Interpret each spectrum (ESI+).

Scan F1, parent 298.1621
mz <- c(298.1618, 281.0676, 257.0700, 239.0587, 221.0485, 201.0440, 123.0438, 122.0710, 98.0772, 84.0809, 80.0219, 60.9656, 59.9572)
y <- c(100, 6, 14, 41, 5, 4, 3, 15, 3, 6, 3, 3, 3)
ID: Ion formula probably C13H25NNaO5+. This ion alone may not settle the call. tR 164 s.

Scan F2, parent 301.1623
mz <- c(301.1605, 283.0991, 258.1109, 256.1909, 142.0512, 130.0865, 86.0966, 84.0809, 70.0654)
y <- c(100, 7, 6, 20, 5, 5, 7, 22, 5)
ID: Low-mass fragments fit 130.0865 C6H12NO2+, 86.0966 C5H12N+, 84.0809 C5H10N+, 70.0654 C4H8N+. tR 166 s.

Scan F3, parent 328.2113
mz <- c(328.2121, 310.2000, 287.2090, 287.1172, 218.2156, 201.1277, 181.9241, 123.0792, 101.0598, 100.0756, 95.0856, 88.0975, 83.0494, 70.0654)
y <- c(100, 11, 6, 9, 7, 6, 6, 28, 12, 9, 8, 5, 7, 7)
label <- c("C17H30NO5+ precursor", "C17H28NO4+ (loss of H2O)", NA, NA, NA, "C14H17O+", NA, NA, "C5H9O2+", "C5H10NO+", "C7H11+", NA, "C5H7O+", "C4H8N+")
ID: Ion formula probably C17H30NO5+. A better scan would help confirm this. (p = 0.83). tR 169 s.

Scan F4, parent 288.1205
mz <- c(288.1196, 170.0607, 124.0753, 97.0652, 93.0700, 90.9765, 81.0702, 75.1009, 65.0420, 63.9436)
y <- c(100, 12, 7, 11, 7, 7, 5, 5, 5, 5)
label <- c("C14H19NNaO4+ precursor", "C11H8NO+", "C7H10NO+", "C6H9O+", "C7H9+", NA, "C6H9+", NA, NA, NA)
ID: C14H19NNaO4+; most likely C14H19NO4 as [M+Na]+. No structure assigned. (p = 0.74). tR 171 s.
Chance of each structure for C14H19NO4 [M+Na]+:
- CC(C)CC(C(=O)O)N1C(=O)C2CC=CCC2C1=O 22%
- CCOC(=O)C=C(C)NC(C(=O)O)C1=CCC=CC1 6%
- not listed 72%

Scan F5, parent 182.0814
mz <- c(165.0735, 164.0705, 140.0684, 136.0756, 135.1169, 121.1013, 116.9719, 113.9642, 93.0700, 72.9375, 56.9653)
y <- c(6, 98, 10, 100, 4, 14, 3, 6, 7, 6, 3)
label <- c(NA, "C9H10NO2+ (loss of H2O)", NA, "C8H10NO+ (loss of CH2O2)", NA, NA, NA, NA, "C7H9+ (loss of C2H3NO3)", NA, NA)
ID: C9H12NO3+; most likely C9H11NO3 as [M+H]+. No structure assigned. (p = 0.86). tR 172 s.
Chance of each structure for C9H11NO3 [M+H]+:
- Tyrosine, NC(Cc1ccc(O)cc1)C(=O)O 13%
- not listed 87%

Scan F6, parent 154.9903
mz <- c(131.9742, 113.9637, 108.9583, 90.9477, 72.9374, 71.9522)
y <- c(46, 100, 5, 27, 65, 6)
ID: Likely inorganic or metal-containing ion. (p = 0.80). tR 172 s.

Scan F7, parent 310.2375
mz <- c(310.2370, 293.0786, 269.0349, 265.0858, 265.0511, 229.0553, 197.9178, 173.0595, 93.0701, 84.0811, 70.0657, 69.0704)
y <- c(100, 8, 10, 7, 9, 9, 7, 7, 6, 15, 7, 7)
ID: Ion formula probably C18H32NO3+. tR 173 s.

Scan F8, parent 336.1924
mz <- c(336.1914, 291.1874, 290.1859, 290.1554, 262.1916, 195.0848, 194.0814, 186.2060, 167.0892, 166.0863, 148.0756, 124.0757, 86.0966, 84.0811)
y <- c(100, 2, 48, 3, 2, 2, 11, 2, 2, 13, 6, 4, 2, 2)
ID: Low-mass fragments fit 124.0757 C7H10NO+. Tentative formulas, best first: C17H26N3O4+ (score 0.50, explains 73%). tR 173 s.

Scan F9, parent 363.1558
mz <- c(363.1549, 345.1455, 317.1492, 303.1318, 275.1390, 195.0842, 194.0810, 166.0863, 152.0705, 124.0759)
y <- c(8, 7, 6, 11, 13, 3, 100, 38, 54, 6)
label <- c("C18H23N2O6+ precursor", "C18H21N2O5+ (loss of H2O)", "C17H21N2O4+ (loss of CH2O2)", NA, "C15H19N2O3+ (loss of C3H4O3)", NA, "C10H12NO3+", "C9H12NO2+", "C8H10NO2+", "C7H10NO+")
ID: Ion formula probably C18H23N2O6+. (p = 0.50). tR 174 s.

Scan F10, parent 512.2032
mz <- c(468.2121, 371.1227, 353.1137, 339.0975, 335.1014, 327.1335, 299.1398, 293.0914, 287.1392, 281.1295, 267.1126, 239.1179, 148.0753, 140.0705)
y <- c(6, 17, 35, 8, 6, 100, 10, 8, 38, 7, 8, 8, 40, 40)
label <- c("C25H30N3O6+ (loss of CO2)", "C19H19N2O6+", "C19H17N2O5+", "C18H15N2O5+", "C19H15N2O4+", "C18H19N2O4+", "C17H19N2O3+", "C17H13N2O3+", "C16H19N2O3+", "C17H17N2O2+", "C16H15N2O2+", "C15H15N2O+", "C9H10NO+", "C7H10NO2+")
ID: Ion formula probably C26H30N3O8+. (p = 0.75). tR 174 s.

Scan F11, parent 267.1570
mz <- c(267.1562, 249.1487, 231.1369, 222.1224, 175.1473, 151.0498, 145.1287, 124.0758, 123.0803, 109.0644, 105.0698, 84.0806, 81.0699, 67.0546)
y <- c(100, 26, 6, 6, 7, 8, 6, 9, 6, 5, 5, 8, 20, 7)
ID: Mass differences fit 2 H2O to 231.1369. Low-mass fragments fit 123.0803 C8H11O+, 105.0698 C8H9+, 84.0806 C5H10N+, 81.0699 C6H9+, 67.0546 C5H7+. tR 175 s.

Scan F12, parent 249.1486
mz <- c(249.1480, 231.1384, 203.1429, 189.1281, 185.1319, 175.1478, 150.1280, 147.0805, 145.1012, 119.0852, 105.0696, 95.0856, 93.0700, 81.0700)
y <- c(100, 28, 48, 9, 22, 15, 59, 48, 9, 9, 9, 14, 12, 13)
label <- c("C15H21O3+ precursor", "C15H19O2+ (loss of H2O)", "C14H19O+ (loss of CH2O2)", "C13H17O+ (loss of C2H4O2)", "C14H17+ (loss of CH2O2 + H2O)", "C13H19+ (loss of C2H2O3)", NA, "C10H11O+", "C11H13+", "C9H11+", "C8H9+", "C7H11+", "C7H9+", "C6H9+")
ID: The ion is C15H21O3+. (p = 1.00). tR 176 s.

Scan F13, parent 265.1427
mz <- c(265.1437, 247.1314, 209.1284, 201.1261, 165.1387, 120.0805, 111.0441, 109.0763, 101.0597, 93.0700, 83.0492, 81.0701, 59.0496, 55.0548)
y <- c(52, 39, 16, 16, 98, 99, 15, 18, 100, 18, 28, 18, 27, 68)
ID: Mass differences fit H2O to 247.1314, CH2O2 + H2O to 201.1261. Low-mass fragments fit 120.0805 C8H10N+, 111.0441 C6H7O2+, 109.0763 C6H9N2+, 101.0597 C5H9O2+, 93.0700 C7H9+, 83.0492 C5H7O+, 81.0701 C6H9+, 59.0496 C3H7O+, 55.0548 C4H7+. tR 177 s.

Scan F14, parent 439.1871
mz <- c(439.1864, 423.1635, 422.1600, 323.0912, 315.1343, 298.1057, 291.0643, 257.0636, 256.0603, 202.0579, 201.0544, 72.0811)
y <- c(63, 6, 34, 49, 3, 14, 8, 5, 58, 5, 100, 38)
label <- c("C24H27N2O6+ precursor", NA, "C24H24NO6+ (loss of NH3)", "C19H15O5+", NA, NA, "C18H11O4+", NA, "C14H10NO4+", NA, "C12H9O3+", "C4H10N+")
ID: C24H27N2O6+; most likely C24H26N2O6 as [M+H]+. No structure assigned. (p = 0.87). tR 178 s.

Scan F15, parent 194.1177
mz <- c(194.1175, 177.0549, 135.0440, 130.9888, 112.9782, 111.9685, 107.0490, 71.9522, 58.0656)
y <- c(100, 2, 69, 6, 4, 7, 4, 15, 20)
label <- c("C11H16NO2+ precursor", NA, "C8H7O2+ (loss of C3H9N)", NA, NA, NA, "C7H7O+ (loss of C4H9NO)", NA, "C3H8N+")
ID: C11H16NO2+; most likely C11H16NO2 as [M]+. No structure assigned. (p = 0.80). tR 178 s.
Chance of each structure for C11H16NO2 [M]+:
- (4-carboxyphenyl)methyl-trimethylazanium, C[N+](C)(C)Cc1ccc(C(=O)O)cc1 48%
- (3-carboxyphenyl)methyl-trimethylazanium, C[N+](C)(C)Cc1cccc(C(=O)O)c1 3%
- not listed 49%

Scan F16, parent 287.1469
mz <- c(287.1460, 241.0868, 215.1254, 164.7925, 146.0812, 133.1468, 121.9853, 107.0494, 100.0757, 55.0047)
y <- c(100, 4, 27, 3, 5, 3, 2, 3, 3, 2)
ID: Low-mass fragments fit 107.0494 C7H7O+, 100.0757 C5H10NO+. tR 179 s.

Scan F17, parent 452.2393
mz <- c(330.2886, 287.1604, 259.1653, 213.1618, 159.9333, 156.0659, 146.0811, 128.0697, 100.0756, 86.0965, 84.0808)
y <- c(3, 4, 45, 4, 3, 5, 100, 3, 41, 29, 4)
label <- c(NA, NA, "C12H23N2O4+", NA, NA, "C7H10NO3+", "C6H12NO3+", NA, "C5H10NO+", "C5H12N+", "C5H10N+")
ID: C22H34N3O7+; most likely C22H33N3O7 as [M+H]+. No structure assigned. Class: Carboxylic acids and derivatives. (p = 0.90). tR 180 s.

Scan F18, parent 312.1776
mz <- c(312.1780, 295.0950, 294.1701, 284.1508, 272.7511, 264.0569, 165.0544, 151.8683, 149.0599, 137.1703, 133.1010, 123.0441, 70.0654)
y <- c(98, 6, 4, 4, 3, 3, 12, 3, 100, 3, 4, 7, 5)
label <- c("C14H27NNaO5+ precursor", NA, NA, NA, NA, NA, "C9H9O3+", NA, "C9H9O2+", NA, "C10H13+", "C7H7O2+", "C4H8N+")
ID: Ion formula probably C14H27NNaO5+. This ion alone may not settle the call. (p = 0.76). tR 180 s.

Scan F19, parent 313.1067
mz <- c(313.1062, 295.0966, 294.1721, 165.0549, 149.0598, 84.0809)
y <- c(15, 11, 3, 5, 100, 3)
label <- c("C18H17O5+ precursor", "C18H15O4+ (loss of H2O)", NA, "C9H9O3+", "C9H9O2+", NA)
ID: C18H17O5+; most likely C18H16O5 as [M+H]+. No structure assigned. (p = 0.71). tR 181 s.

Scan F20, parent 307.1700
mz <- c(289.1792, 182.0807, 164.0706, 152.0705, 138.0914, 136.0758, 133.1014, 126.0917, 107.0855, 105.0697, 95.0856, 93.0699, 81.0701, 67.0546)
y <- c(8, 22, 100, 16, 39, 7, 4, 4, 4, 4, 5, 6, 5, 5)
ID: Low-mass fragments fit 93.0699 C7H9+, 81.0701 C6H9+. tR 181 s.

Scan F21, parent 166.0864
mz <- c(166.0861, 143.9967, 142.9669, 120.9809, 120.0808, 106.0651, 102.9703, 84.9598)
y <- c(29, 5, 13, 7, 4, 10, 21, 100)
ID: The ion is C9H12NO2+. Much of the strong signal is not assigned to this ion. tR 182 s.

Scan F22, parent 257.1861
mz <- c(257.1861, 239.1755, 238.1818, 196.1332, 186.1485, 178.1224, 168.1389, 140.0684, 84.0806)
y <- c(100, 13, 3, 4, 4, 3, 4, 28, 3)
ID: Ion formula probably C13H25N2O3+. A better scan would help confirm this. tR 182 s.

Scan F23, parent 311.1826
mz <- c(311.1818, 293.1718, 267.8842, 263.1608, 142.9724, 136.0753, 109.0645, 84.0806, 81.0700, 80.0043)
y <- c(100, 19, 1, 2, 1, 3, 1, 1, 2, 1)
label <- c("C15H28NaO5+ precursor", "C15H26NaO4+ (loss of H2O)", NA, "C14H24NaO3+ (loss of CH4O2)", NA, NA, "C7H9O+", NA, "C6H9+", NA)
ID: Ion formula probably C15H28NaO5+. (p = 0.78). tR 182 s.

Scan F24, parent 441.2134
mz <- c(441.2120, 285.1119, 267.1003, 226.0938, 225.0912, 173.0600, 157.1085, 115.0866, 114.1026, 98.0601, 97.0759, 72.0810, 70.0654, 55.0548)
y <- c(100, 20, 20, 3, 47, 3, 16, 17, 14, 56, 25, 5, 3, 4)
label <- c("C23H29N4O5+ precursor", "C17H17O4+", NA, NA, "C15H13O2+", "C11H9O2+", "C6H13N4O+", "C5H11N2O+", "C5H12N3+", "C5H8NO+", "C5H9N2+", "C4H10N+", "C4H8N+", "C4H7+")
ID: C23H29N4O5+; most likely C23H28N4O5 as [M+H]+. No structure assigned. (p = 0.76). tR 184 s.
Chance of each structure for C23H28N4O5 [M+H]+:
- N=C(N)NCCCCNC(=O)C1c2cc(CCC(=O)O)ccc2OC1c1ccc(O)cc1 (in silico) 13%
- N=C(N)NCCCCNC(=O)C1C(c2ccc(O)cc2)C(C(=O)O)C1c1ccc(O)cc1 (in silico) 3%
- not listed 84%

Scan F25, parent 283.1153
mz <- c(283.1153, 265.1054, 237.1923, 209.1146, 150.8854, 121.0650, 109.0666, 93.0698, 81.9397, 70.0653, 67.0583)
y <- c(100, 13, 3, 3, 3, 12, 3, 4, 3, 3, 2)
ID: Mass differences fit H2O to 265.1054, C2H2O3 to 209.1146. Low-mass fragments fit 121.0650 C8H9O+, 93.0698 C7H9+, 70.0653 C4H8N+. tR 184 s.

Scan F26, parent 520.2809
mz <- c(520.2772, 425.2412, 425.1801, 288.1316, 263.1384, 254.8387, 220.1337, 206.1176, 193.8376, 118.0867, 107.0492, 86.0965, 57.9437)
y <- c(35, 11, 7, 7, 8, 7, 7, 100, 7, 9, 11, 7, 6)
label <- c("C30H38N3O5+ precursor", NA, NA, NA, "C14H19N2O3+", NA, "C13H18NO2+", "C12H16NO2+", NA, "C5H12NO2+", "C7H7O+", "C5H12N+", NA)
ID: Ion formula probably C30H38N3O5+. A better scan would help confirm this. (p = 0.83). tR 184 s.

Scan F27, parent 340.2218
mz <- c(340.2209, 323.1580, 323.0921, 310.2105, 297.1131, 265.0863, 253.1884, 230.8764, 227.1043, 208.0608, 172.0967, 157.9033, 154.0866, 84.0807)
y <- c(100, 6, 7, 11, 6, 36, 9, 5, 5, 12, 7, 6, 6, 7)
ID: Mass differences fit CH2O to 310.2105. Low-mass fragments fit 172.0967 C8H14NO3+, 154.0866 C8H12NO2+, 84.0807 C5H10N+. tR 185 s.

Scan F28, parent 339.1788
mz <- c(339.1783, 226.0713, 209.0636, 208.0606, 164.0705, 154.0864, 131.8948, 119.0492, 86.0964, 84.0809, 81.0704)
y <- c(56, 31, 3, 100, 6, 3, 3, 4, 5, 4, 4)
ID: Low-mass fragments fit 86.0964 C5H12N+. Tentative formulas, best first: C12H28N4O5P+ (score 0.25, explains 86%). tR 186 s.

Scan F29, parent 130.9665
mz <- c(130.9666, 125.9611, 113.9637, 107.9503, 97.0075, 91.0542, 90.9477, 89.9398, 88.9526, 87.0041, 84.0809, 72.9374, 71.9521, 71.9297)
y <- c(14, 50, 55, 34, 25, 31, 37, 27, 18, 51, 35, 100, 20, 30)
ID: Likely iron adduct ion: FeC2H5NO2+. (p = 0.97). tR 186 s.

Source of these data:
Organism or sample type: Mus musculus
Instrument: Q Exactive
This injection: material: stool; method: C18 reverse phase, positive mode, Q Exactive; sleep: sleep deprivation; extract: methanol-water (1:1); strain: C57BL/6N; latitude and longitude as deposited: 42.06 N, 87.67 W; treatment: BBS (control); time: pre sleep deprivation
Project: ONR Primary - Stool
Keywords: sleep, GNPS, ONR, Stool, Metabolomics
